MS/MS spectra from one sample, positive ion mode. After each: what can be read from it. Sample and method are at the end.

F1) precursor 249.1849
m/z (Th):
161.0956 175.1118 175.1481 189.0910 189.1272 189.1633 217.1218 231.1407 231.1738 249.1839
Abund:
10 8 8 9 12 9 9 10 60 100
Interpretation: Likely formula C16H24O2 ([M+H]+, ion C16H25O2+). It comes off at 2.2 min.
Peaks:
m/z 161.0956 C11H13O+ (C5H12O lost)
m/z 175.1118 C12H15O+ (C4H10O lost)
m/z 175.1481 C13H19+ (C3H6O2 lost)
m/z 189.1272 C13H17O+ (C3H8O lost)
m/z 189.1633 C14H21+ (C2H4O2 lost)
m/z 231.1738 C16H23O+ (H2O lost)
m/z 249.1839 C16H25O2+ precursor
Possible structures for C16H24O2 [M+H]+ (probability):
CC1=C2CC3CC(CO)C(C)C2(CC1=O)C3(C)C 0.05
CCC12CCC3=C(C)C(=O)CCC3C1CCC2O 0.03
C=C1CC2(C)CC3C(C(C)(C)O)CC(C)(C2=O)C13 0.03
not listed 0.89

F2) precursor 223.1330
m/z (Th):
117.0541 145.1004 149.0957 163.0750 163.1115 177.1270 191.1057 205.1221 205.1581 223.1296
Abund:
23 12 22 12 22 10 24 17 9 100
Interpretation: Mass differences fit H2O to 205.1221, CH4O to 191.1057, CH2O2 to 177.1270, C2H4O2 to 163.1115. Low-mass fragments fit 149.0957 C10H13O+, 145.1004 C11H13+, 117.0541 C5H9O3+. It comes off at 2.9 min.

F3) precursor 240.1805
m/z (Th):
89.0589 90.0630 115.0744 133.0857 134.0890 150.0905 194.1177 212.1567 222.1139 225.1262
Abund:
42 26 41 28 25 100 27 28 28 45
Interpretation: The ion is C10H26NO5+. A better scan would help confirm this. It comes off at 0.8 min.

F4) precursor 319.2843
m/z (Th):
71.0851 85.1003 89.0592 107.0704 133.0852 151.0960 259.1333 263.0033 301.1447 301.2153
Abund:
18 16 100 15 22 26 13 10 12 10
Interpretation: [M+H]+ of C18H38O4; probably Triethylene Glycol Monododecyl Ether, CCCCCCCCCCCCOCCOCCOCCO or a near isomer. It comes off at 1.0 min.
Peaks:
m/z 71.0851 C5H11+
m/z 85.1003 C6H13+
m/z 107.0704 C4H11O3+
m/z 151.0960 C6H15O4+
Possible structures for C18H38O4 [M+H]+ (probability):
Triethylene Glycol Monododecyl Ether, CCCCCCCCCCCCOCCOCCOCCO 0.29
not listed 0.71

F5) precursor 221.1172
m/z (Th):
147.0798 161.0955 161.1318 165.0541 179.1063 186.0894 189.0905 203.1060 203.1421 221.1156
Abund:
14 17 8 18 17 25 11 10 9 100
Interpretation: The ion is C13H17O3+. It comes off at 2.1 min.
Peaks:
m/z 147.0798 C10H11O+ (C3H6O2 lost)
m/z 161.0955 C11H13O+ (C2H4O2 lost)
m/z 165.0541 C9H9O3+ (C4H8 lost)
m/z 179.1063 C11H15O2+ (C2H2O lost)
m/z 189.0905 C12H13O2+ (CH4O lost)
m/z 203.1060 C13H15O2+ (H2O lost)
m/z 221.1156 C13H17O3+ precursor
Possible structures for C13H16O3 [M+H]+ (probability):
COC1=C(C)C(=O)C=C(CC=C(C)C)C1=O 0.08
COC1=CC(=O)C(CC=C(C)C)=C(C)C1=O 0.06
COC1=CC(=O)C2CC=C(C)CC2(C)C1=O 0.05
not listed 0.81

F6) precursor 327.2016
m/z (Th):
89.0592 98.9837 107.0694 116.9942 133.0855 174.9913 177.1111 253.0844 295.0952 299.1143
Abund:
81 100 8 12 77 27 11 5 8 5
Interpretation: The ion is C14H31O8+. It comes off at 3.0 min.
Peaks:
m/z 89.0592 C4H9O2+
m/z 107.0694 C4H11O3+
m/z 133.0855 C6H13O3+
m/z 177.1111 C8H17O4+

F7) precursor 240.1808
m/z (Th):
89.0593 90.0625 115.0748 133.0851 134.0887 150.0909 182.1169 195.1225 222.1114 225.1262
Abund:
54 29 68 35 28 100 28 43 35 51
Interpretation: Best ion formula, uncertain: C10H26NO5+. Another ion of the same compound would help confirm this. It comes off at 2.7 min.

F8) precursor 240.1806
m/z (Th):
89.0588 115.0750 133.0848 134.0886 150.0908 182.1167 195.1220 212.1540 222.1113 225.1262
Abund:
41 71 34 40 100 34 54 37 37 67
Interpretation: Best ion formula, uncertain: C10H26NO5+. This spectrum alone may not be enough to confirm it. It comes off at 2.3 min.

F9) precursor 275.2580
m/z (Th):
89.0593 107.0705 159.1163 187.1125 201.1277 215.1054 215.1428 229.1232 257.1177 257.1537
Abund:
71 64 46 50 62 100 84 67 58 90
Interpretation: Low-mass fragments fit 89.0593 C4H9O2+. Possible markers: 89.0593 (polyethylene glycol unit). It comes off at 2.0 min.

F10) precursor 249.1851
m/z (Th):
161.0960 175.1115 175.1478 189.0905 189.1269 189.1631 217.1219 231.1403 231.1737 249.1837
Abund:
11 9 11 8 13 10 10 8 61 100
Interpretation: Likely formula C16H24O2 ([M+H]+, ion C16H25O2+). It comes off at 3.0 min.
Peaks:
m/z 161.0960 C11H13O+ (C5H12O lost)
m/z 175.1115 C12H15O+ (C4H10O lost)
m/z 175.1478 C13H19+ (C3H6O2 lost)
m/z 189.1269 C13H17O+ (C3H8O lost)
m/z 189.1631 C14H21+ (C2H4O2 lost)
m/z 231.1737 C16H23O+ (H2O lost)
m/z 249.1837 C16H25O2+ precursor
Possible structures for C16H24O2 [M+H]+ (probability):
CC1=C2CC3CC(CO)C(C)C2(CC1=O)C3(C)C 0.05
CCC12CCC3=C(C)C(=O)CCC3C1CCC2O 0.03
C=C1CC2(C)CC3C(C(C)(C)O)CC(C)(C2=O)C13 0.03
not listed 0.89

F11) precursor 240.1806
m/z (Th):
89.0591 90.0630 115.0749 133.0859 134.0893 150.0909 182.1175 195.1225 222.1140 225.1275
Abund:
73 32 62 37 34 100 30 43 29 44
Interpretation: Best ion formula, uncertain: C10H26NO5+. This spectrum alone may not be enough to confirm it. It comes off at 1.9 min.

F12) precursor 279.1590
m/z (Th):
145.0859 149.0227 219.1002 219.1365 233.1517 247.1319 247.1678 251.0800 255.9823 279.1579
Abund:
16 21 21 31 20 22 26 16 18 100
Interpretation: Likely formula C16H22O4 ([M+H]+, ion C16H23O4+). It comes off at 1.8 min.
Peaks:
m/z 145.0859 C7H13O3+
m/z 149.0227 C8H5O3+
m/z 219.1002 C13H15O3+ (C3H8O lost)
m/z 219.1365 C14H19O2+ (C2H4O2 lost)
m/z 233.1517 C15H21O2+ (CH2O2 lost)
m/z 247.1319 C15H19O3+ (CH4O lost)
m/z 279.1579 C16H23O4+ precursor
Possible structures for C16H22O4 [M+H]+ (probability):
Dibutyl phthalate, CCCCOC(=O)c1ccccc1C(=O)OCCCC 0.15
not listed 0.85

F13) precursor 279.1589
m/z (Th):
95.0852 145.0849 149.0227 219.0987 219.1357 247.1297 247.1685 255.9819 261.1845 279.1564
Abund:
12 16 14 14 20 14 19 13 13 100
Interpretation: The ion is C16H23O4+. It comes off at 1.3 min.
Peaks:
m/z 95.0852 C7H11+
m/z 145.0849 C7H13O3+
m/z 149.0227 C8H5O3+
m/z 279.1564 C16H23O4+ precursor

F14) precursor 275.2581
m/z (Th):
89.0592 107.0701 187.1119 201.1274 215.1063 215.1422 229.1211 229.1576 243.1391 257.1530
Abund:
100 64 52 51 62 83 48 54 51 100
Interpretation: Low-mass fragments fit 107.0701 C4H11O3+, 89.0592 C4H9O2+. Possible markers: 89.0592 (polyethylene glycol unit). It comes off at 2.2 min.

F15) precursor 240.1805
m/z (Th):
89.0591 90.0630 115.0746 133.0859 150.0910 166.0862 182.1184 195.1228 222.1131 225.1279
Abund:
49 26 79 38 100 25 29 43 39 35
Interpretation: Best ion formula, uncertain: C10H26NO5+. This spectrum alone may not be enough to confirm it. It comes off at 2.5 min.

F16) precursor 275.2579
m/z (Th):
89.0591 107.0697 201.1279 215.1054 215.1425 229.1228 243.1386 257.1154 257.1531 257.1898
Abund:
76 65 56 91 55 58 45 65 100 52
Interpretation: Low-mass fragments fit 107.0697 C4H11O3+, 89.0591 C4H9O2+. Possible markers: 89.0591 (polyethylene glycol unit). It comes off at 1.6 min.

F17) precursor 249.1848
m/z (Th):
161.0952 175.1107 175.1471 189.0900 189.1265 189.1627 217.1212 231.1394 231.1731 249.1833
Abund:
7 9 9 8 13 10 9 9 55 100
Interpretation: Likely formula C16H24O2 ([M+H]+, ion C16H25O2+). It comes off at 1.5 min.
Peaks:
m/z 161.0952 C11H13O+ (C5H12O lost)
m/z 175.1107 C12H15O+ (C4H10O lost)
m/z 175.1471 C13H19+ (C3H6O2 lost)
m/z 189.1265 C13H17O+ (C3H8O lost)
m/z 189.1627 C14H21+ (C2H4O2 lost)
m/z 231.1731 C16H23O+ (H2O lost)
m/z 249.1833 C16H25O2+ precursor
Possible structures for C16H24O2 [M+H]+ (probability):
CC1=C2CC3CC(CO)C(C)C2(CC1=O)C3(C)C 0.05
CCC12CCC3=C(C)C(=O)CCC3C1CCC2O 0.03
C=C1CC2(C)CC3C(C(C)(C)O)CC(C)(C2=O)C13 0.03
not listed 0.89

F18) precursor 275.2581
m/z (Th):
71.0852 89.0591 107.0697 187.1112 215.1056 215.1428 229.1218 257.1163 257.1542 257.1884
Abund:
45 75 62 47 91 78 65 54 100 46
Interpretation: Best ion formula, uncertain: C16H35O3+. This spectrum alone may not be enough to confirm it. It comes off at 1.0 min.

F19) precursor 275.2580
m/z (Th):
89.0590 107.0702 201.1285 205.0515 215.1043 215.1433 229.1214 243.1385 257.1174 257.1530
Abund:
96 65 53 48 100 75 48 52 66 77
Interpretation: Best ion formula, uncertain: C16H35O3+. This spectrum alone may not be enough to confirm it. It comes off at 2.8 min.

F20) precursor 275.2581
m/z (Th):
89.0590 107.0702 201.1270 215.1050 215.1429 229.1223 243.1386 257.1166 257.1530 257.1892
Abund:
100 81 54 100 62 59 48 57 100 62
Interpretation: Best ion formula, uncertain: C16H35O3+. It comes off at 2.9 min.

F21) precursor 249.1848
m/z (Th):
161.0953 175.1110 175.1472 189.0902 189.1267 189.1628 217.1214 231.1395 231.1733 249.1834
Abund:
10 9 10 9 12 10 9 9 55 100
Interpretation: Likely formula C16H24O2 ([M+H]+, ion C16H25O2+). It comes off at 0.7 min.
Peaks:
m/z 161.0953 C11H13O+ (C5H12O lost)
m/z 175.1110 C12H15O+ (C4H10O lost)
m/z 175.1472 C13H19+ (C3H6O2 lost)
m/z 189.1267 C13H17O+ (C3H8O lost)
m/z 189.1628 C14H21+ (C2H4O2 lost)
m/z 231.1733 C16H23O+ (H2O lost)
m/z 249.1834 C16H25O2+ precursor

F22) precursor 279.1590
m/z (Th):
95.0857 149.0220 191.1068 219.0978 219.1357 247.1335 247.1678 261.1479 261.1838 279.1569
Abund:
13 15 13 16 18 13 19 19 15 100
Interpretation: The ion is C16H23O4+. It comes off at 1.7 min.

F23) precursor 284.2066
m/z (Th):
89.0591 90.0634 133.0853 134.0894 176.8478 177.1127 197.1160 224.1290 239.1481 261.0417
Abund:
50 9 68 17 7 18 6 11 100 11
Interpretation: Best ion formula, uncertain: C12H30NO6+. A better scan would help confirm this. It comes off at 0.9 min.
Peaks:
m/z 89.0591 C4H9O2+
m/z 133.0853 C6H13O3+
m/z 239.1481 C10H23O6+ (C2H7N lost)

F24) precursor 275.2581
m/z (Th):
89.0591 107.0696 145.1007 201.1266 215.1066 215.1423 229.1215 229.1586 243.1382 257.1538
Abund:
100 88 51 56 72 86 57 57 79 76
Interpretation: Best ion formula, uncertain: C16H35O3+. It comes off at 2.4 min.

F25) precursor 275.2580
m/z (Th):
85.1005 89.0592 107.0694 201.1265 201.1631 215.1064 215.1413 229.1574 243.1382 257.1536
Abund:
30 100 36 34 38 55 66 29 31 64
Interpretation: Best ion formula, uncertain: C16H35O3+. This spectrum alone may not be enough to confirm it. It comes off at 2.6 min.

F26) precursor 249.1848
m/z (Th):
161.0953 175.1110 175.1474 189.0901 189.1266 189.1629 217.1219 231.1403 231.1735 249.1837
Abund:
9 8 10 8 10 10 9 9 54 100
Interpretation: Likely formula C16H24O2 ([M+H]+, ion C16H25O2+). It comes off at 0.9 min.
Peaks:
m/z 161.0953 C11H13O+ (C5H12O lost)
m/z 175.1110 C12H15O+ (C4H10O lost)
m/z 175.1474 C13H19+ (C3H6O2 lost)
m/z 189.1266 C13H17O+ (C3H8O lost)
m/z 189.1629 C14H21+ (C2H4O2 lost)
m/z 231.1735 C16H23O+ (H2O lost)
m/z 249.1837 C16H25O2+ precursor
Possible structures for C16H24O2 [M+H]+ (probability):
CC1=C2CC3CC(CO)C(C)C2(CC1=O)C3(C)C 0.05
CCC12CCC3=C(C)C(=O)CCC3C1CCC2O 0.03
C=C1CC2(C)CC3C(C(C)(C)O)CC(C)(C2=O)C13 0.03
not listed 0.89

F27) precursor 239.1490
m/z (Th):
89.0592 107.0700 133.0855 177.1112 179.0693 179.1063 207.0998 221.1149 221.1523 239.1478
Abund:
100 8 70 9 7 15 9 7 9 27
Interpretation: [M+H]+ of C10H22O6; best candidate, uncertain: pentaethylene glycol, OCCOCCOCCOCCOCCO. Likely class: Organooxygen compounds. It comes off at 0.6 min.
Peaks:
m/z 89.0592 C4H9O2+
m/z 107.0700 C4H11O3+
m/z 133.0855 C6H13O3+
m/z 177.1112 C8H17O4+ (C2H6O2 lost)
m/z 239.1478 C10H23O6+ precursor
Possible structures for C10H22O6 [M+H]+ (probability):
pentaethylene glycol, OCCOCCOCCOCCOCCO 0.57
not listed 0.43

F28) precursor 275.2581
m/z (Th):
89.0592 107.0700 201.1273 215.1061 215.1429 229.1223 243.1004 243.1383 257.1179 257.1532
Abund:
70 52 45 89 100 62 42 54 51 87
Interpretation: Low-mass fragments fit 107.0700 C4H11O3+, 89.0592 C4H9O2+. Possible markers: 89.0592 (polyethylene glycol unit). It comes off at 2.4 min.

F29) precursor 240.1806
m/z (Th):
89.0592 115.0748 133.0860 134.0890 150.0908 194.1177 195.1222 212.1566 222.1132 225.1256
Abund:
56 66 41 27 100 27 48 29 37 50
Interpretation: Best ion formula, uncertain: C10H26NO5+. This spectrum alone may not be enough to confirm it. It comes off at 2.3 min.

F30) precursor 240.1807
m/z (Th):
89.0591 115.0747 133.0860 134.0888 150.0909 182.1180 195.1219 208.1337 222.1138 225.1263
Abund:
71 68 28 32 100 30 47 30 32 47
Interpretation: Best ion formula, uncertain: C10H26NO5+. Another ion of the same compound would help confirm this. It comes off at 2.7 min.

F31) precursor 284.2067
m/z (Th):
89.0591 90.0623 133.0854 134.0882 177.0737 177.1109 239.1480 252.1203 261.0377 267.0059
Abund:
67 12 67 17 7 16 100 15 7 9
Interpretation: Likely formula C12H26O6 ([M+NH4]+, ion C12H30NO6+). Likely class: Organooxygen compounds. A better scan would help confirm this. It comes off at 0.9 min.
Peaks:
m/z 89.0591 C4H9O2+
m/z 133.0854 C6H13O3+
m/z 239.1480 C10H23O6+ (C2H7N lost)
Possible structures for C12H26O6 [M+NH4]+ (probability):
3,6,9,12,15-Pentaoxaheptadecan-1-ol, CCOCCOCCOCCOCCOCCO 0.33
not listed 0.67

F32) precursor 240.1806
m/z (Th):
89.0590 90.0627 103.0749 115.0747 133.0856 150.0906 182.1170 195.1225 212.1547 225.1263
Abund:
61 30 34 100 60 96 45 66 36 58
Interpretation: Best ion formula, uncertain: C10H26NO5+. Another ion of the same compound would help confirm this. It comes off at 2.9 min.

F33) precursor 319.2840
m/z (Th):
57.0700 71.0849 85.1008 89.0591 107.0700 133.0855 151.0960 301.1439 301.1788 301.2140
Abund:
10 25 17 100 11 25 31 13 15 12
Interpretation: [M+H]+ of C18H38O4; probably Triethylene Glycol Monododecyl Ether, CCCCCCCCCCCCOCCOCCOCCO or a near isomer. It comes off at 0.7 min.
Peaks:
m/z 57.0700 C4H9+
m/z 71.0849 C5H11+
m/z 85.1008 C6H13+
m/z 107.0700 C4H11O3+
m/z 151.0960 C6H15O4+
Possible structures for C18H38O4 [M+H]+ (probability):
Triethylene Glycol Monododecyl Ether, CCCCCCCCCCCCOCCOCCOCCO 0.30
not listed 0.70

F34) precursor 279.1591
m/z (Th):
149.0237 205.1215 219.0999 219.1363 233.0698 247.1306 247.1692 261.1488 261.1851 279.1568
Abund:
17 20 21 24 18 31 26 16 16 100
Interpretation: The ion is C16H23O4+. It comes off at 2.1 min.

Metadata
Acquired on: LTQ Orbitrap Elite
Run type: pooled QC
Dataset: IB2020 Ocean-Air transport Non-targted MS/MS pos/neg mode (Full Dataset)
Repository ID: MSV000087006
